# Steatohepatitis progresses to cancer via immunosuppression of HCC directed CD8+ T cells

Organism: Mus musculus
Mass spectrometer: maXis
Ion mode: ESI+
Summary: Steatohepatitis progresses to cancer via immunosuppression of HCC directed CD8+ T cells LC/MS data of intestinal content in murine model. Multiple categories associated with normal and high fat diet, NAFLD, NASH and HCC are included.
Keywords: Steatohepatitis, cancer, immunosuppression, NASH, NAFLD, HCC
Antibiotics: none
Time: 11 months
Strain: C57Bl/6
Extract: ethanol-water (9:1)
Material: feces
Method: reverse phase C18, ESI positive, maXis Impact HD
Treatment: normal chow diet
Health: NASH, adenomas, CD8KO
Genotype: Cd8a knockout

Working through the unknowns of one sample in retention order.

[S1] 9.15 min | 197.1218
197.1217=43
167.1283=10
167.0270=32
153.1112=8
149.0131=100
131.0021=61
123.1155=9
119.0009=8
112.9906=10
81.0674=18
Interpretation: No confident formula. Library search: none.

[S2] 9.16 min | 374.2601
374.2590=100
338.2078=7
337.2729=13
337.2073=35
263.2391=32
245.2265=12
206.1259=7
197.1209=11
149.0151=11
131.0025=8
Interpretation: No confident formula. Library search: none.

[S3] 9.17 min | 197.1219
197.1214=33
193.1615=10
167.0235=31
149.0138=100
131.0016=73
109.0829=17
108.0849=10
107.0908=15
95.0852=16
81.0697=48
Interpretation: No confident formula. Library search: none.

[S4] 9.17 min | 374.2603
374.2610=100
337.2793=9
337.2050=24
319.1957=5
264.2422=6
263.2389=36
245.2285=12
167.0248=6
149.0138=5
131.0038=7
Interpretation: No confident formula. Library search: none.

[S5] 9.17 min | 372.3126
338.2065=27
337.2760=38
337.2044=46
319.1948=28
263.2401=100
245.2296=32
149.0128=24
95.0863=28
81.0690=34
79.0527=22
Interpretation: Neutral losses: H2O + NH3 to 337.2760. C21H42NO4+; most likely C21H38O4 as [M+NH4]+. No structure assigned.

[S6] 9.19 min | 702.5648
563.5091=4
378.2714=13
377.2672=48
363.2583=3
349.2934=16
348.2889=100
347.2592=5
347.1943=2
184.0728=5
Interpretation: Ion formula probably C43H76NO6+. A better scan would help confirm this. (p = 0.74)

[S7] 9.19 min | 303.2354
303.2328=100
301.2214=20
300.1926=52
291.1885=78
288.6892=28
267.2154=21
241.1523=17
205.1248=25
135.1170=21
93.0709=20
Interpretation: Neutral losses: 2 H2O to 267.2154. Ion formula probably C20H31O2+. A better scan would help confirm this. Much of the strong signal is not assigned to this ion.

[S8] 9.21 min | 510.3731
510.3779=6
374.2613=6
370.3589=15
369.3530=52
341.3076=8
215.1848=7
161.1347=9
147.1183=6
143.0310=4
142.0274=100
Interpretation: Neutral losses: C2H8NO4P to 369.3530. [M+H]+ of C29H52NO4P; probably CC(C)CCCC(C)C1CCC2C3CC=C4CC(OP(=O)(O)OCCN)CCC4(C)C3CCC12C or a near isomer. Class: Steroids and steroid derivatives. (p = 0.75).
Possible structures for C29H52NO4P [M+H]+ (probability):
CC(C)CCCC(C)C1CCC2C3CC=C4CC(OP(=O)(O)OCCN)CCC4(C)C3CCC12C 0.35
none of these 0.65

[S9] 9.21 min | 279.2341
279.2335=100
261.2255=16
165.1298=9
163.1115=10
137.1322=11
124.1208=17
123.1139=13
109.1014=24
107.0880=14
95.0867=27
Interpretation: Neutral losses: H2O to 261.2255. Main product ions: 163.1115 C11H15O+, 137.1322 C10H17+, 109.1014 C8H13+, 95.0867 C7H11+. The ion is C18H31O2+.

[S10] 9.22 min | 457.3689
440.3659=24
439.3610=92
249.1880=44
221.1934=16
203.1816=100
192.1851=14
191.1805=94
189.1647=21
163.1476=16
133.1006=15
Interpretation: Neutral losses: H2O to 439.3610. Tentatively Oleanolic acid, CC1(C)CCC2(C(=O)O)CCC3(C)C(=CCC4C5(C)CCC(O)C(C)(C)C5CCC43C)C2C1 or a related isomer (C30H48O3, [M+H]+). Class: Prenol lipids. (p = 0.67).
Possible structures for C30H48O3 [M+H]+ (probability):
Oleanolic acid, CC1(C)CCC2(C(=O)O)CCC3(C)C(=CCC4C5(C)CCC(O)C(C)(C)C5CCC43C)C2C1 0.20
Ursolic acid, CC1CCC2(C(=O)O)CCC3(C)C(=CCC4C5(C)CCC(O)C(C)(C)C5CCC43C)C2C1C 0.12
Katonic acid, CC1(C(=O)O)CCC2(C)CCC3(C)C(=CCC4C5(C)CCC(O)C(C)(C)C5CCC43C)C2C1 0.07
Ursolic acid (Malol), CC1CC(C(=O)O)C2CCC3(C)C(=CCC4C5(C)CCC(O)C(C)(C)C5CCC43C)C2C1C 0.05
Oleanolic Acid (Caryophyllin), CC1(C)CC(C(=O)O)C2CCC3(C)C(=CCC4C5(C)CCC(O)C(C)(C)C5CCC43C)C2C1 0.05
none of these 0.51

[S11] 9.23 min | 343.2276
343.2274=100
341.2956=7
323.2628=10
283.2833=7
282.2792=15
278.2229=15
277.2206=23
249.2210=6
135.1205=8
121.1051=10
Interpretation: Ion formula probably C22H31O3+.

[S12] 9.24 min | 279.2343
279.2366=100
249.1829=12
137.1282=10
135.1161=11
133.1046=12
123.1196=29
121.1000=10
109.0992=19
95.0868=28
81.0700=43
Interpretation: Fragments with one fitting formula: 95.0868 C7H11+, 81.0700 C6H9+. No confident formula. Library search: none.

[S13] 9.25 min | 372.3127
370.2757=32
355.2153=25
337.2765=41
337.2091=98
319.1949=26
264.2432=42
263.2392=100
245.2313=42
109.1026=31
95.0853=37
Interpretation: Neutral losses: H2O + NH3 to 337.2765. C21H42NO4+; most likely C21H38O4 as [M+NH4]+. No structure assigned.

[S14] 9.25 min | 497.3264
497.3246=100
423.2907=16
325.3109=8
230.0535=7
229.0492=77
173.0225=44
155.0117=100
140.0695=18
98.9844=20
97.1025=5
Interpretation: Probably LPG O-18:1, C24H49O8P, as [M+H]+. (p = 0.89)

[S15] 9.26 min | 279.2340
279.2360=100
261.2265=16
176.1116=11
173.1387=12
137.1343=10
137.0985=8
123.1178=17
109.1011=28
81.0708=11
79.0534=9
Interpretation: The ion is C18H31O2+.
